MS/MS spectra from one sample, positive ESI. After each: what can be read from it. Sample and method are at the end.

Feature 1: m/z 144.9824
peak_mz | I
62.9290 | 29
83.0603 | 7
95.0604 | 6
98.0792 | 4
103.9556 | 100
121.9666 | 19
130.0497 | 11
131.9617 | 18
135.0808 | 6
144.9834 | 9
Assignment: Reads as inorganic or metal-containing ion. Confidence 0.80.

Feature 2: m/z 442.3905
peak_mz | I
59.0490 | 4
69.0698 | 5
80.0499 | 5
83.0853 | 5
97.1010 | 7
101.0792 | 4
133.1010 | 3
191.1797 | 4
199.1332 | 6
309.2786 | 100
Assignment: Tentative composition C26H52NO4+. Confidence 0.80.
Peak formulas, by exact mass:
- 59.0490 C3H7O+
- 69.0698 C5H9+
- 80.0499 C5H6N+
- 83.0853 C6H11+
- 97.1010 C7H13+
- 191.1797 C14H23+
- 199.1332 C11H19O3+
- 309.2786 C20H37O2+

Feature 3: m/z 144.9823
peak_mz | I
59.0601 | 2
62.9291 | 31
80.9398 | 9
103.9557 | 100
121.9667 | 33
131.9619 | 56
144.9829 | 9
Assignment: Reads as inorganic or metal-containing ion. Confidence 0.80.

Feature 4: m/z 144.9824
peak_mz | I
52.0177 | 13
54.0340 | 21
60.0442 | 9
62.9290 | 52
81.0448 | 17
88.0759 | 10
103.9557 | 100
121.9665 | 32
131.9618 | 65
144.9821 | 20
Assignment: Reads as inorganic or metal-containing ion. Confidence 0.80.

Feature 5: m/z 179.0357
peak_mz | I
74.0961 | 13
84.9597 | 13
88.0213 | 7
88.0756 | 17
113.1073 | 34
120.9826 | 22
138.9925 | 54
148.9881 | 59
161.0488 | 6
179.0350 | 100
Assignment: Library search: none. No formula scored well.

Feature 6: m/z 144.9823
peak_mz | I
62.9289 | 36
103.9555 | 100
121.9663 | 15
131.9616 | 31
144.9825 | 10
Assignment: Reads as inorganic or metal-containing ion. Confidence 0.80.

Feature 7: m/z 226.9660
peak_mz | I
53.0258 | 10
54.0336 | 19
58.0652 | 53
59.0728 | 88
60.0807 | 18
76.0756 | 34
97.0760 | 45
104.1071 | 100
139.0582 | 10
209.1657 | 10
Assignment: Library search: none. No formula scored well.

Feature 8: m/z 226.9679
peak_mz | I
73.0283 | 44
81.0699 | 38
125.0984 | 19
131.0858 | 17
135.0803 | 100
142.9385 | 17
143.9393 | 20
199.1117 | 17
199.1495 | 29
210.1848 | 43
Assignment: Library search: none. No formula scored well.

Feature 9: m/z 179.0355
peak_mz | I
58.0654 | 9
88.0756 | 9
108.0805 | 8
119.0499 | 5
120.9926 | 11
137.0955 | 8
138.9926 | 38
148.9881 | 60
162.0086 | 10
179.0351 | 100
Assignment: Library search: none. No formula scored well. Mass differences fit NH3 to 162.0086.

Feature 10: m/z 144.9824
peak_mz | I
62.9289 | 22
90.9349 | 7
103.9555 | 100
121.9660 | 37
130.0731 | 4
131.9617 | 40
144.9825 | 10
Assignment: Reads as inorganic or metal-containing ion. Confidence 0.80.

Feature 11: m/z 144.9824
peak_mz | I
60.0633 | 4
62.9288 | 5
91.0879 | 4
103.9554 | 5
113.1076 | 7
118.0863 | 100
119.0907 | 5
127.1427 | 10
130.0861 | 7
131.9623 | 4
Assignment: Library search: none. No formula scored well.

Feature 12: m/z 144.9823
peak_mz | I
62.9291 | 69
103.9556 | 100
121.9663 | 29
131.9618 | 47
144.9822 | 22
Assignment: Reads as inorganic or metal-containing ion. Confidence 0.80.

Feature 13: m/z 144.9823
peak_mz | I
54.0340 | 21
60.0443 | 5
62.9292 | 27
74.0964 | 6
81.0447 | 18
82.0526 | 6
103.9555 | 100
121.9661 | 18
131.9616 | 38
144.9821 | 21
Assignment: Reads as inorganic or metal-containing ion. Confidence 0.80.

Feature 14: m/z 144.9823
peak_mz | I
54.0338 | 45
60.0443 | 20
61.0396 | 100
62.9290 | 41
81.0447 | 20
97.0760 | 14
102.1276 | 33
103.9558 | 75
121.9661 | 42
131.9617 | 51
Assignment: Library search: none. No formula scored well.

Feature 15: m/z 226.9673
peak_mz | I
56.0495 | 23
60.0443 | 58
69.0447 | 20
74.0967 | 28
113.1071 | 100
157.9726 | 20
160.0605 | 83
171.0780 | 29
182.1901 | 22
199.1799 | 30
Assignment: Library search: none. No formula scored well.

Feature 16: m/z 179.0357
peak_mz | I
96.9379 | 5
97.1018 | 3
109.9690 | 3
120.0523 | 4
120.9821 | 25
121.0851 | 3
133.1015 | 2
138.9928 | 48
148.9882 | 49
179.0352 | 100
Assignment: Probably not a sample metabolite as such: iron adduct ion, FeC3H13N3O2+. Confidence 0.69.

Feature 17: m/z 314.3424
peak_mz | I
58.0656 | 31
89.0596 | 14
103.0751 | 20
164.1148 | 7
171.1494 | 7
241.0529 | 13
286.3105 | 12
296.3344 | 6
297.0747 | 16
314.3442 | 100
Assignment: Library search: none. No formula scored well. Mass differences fit C2H4 to 286.3105. Low-mass fragments fit 89.0596 C4H9O2+, 58.0656 C3H8N+.

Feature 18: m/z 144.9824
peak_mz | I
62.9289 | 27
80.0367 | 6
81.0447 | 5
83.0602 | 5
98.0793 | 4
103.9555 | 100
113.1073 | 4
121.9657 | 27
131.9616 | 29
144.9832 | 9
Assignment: Reads as inorganic or metal-containing ion. Confidence 0.80.

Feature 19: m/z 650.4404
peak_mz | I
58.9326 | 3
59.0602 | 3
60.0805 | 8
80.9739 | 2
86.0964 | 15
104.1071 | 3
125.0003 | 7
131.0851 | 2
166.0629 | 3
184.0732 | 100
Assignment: A weak lead: PC 25:1;O, C33H65NO9P, [M]+. Confidence 0.69.
Peak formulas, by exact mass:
- 60.0805 C3H10N+
- 86.0964 C5H12N+
- 125.0003 C2H6O4P+
- 184.0732 C5H15NO4P+

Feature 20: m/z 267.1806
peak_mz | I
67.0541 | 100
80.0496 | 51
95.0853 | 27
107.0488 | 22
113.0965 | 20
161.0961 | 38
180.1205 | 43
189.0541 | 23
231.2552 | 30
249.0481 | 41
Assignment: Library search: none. No formula scored well. Low-mass fragments fit 80.0496 C5H6N+, 67.0541 C5H7+.

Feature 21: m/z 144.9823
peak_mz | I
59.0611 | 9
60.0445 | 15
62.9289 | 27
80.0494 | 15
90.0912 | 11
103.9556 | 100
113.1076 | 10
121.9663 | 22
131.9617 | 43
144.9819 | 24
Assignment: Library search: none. No formula scored well.

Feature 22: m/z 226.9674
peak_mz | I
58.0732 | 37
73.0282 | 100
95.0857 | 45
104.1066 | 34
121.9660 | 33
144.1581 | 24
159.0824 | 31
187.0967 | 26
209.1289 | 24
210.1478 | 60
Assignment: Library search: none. No formula scored well.

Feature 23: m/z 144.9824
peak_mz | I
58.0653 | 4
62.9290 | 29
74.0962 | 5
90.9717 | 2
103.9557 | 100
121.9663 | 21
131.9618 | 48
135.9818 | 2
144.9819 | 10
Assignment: Reads as inorganic or metal-containing ion. Confidence 0.80.

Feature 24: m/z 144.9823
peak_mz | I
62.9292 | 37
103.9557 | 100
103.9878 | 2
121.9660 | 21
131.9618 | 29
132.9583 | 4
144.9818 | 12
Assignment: Reads as inorganic or metal-containing ion. Confidence 0.80.

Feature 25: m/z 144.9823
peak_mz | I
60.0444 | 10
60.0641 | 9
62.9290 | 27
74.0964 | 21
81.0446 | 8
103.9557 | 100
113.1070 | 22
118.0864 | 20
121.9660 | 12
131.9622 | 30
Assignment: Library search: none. No formula scored well.

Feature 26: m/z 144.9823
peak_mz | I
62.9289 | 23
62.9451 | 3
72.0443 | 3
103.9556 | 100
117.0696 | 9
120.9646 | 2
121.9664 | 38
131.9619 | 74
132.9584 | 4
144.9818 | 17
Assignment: Reads as inorganic or metal-containing ion. Confidence 0.80.

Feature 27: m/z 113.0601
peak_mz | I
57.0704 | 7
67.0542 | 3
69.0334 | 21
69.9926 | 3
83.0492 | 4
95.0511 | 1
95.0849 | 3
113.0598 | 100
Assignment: C6H9O2+; most likely C6H8O2 as [M+H]+. No structure assigned. Confidence 0.84.
Peak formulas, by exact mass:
- 57.0704 C4H9+ loss of C2O2
- 67.0542 C5H7+ loss of CH2O2
- 69.0334 C4H5O+ loss of C2H4O
- 83.0492 C5H7O+ loss of CH2O
- 113.0598 C6H9O2+ precursor

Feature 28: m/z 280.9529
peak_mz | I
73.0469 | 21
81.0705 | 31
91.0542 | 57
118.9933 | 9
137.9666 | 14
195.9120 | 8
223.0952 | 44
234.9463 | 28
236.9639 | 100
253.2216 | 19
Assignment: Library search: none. No formula scored well. Mass differences fit CH2O2 to 234.9463.

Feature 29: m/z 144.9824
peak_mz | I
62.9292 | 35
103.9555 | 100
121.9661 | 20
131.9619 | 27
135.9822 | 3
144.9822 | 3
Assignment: Reads as inorganic or metal-containing ion. Confidence 0.80.

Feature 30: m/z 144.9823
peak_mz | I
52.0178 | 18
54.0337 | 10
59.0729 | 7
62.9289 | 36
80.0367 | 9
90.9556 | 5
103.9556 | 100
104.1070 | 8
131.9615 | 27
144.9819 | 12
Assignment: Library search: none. No formula scored well.

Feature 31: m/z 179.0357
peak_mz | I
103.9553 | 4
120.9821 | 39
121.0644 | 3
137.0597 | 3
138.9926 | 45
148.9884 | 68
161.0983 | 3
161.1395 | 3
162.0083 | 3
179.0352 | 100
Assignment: Probably not a sample metabolite as such: iron adduct ion, FeC3H13N3O2+. Confidence 0.69.

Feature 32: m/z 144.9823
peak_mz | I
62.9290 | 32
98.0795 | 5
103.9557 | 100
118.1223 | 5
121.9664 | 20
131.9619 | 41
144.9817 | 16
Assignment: Reads as inorganic or metal-containing ion. Confidence 0.80.

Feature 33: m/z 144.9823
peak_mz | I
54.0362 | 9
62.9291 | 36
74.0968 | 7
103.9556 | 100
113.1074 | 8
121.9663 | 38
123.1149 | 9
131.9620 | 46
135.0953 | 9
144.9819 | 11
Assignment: Reads as inorganic or metal-containing ion. Confidence 0.80.

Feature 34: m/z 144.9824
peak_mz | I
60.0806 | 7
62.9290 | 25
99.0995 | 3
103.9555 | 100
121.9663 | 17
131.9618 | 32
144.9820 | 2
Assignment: Reads as inorganic or metal-containing ion. Confidence 0.80.
